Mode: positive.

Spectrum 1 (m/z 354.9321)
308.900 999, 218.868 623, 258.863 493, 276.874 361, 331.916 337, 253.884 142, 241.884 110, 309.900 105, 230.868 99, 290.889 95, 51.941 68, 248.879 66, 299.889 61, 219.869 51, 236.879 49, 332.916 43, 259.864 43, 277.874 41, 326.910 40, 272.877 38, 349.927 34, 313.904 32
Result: Reads as inorganic or metal-containing ion. RT 11.8 min.

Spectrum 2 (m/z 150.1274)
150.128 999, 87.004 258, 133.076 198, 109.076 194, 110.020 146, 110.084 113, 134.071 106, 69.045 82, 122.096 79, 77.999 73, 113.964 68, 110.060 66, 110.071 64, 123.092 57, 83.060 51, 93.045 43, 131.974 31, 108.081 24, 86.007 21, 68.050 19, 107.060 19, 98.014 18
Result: The ion is C10H16N+. This scan alone may not settle the call. RT 11.8 min.

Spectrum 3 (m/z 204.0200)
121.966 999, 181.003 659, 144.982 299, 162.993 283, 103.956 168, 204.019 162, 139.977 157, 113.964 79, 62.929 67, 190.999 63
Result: Reads as metal adduct ion. RT 11.8 min.

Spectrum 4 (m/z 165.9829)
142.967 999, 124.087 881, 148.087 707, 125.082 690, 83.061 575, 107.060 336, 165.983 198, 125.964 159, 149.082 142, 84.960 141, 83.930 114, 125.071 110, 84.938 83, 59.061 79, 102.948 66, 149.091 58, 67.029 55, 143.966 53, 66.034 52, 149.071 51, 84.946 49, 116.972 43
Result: Unassigned. RT 11.8 min.

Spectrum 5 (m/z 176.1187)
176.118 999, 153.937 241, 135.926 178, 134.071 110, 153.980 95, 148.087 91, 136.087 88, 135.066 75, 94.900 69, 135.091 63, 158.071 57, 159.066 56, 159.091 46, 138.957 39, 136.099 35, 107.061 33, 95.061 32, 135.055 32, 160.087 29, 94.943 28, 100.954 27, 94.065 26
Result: Best ion formula, uncertain: C10H14N3+. This scan alone may not settle the call. RT 11.8 min.

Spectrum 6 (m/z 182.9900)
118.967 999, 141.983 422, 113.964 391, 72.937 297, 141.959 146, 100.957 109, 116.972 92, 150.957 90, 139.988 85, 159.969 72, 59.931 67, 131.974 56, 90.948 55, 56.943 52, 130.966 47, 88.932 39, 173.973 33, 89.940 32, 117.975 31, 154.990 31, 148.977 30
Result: Reads as inorganic or metal-containing ion. RT 11.8 min.

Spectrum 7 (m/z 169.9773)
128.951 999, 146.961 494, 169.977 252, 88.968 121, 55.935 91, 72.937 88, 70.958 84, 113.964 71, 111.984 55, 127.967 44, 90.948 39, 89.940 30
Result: Reads as inorganic or metal-containing ion. RT 11.8 min.

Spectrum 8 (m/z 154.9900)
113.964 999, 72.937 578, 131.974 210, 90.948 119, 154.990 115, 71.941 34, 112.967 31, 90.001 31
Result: Reads as inorganic or metal-containing ion. RT 11.8 min.

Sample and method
Species: Mus musculus
Acquired on: Q Exactive
Health: healthy
Material: serum
Treatment: control (no sleep deprivation)
Extract: methanol-water (4:1)
Method: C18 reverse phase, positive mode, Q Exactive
Strain: C57BL/6N
Dataset: ONR Primary - plasma
Repository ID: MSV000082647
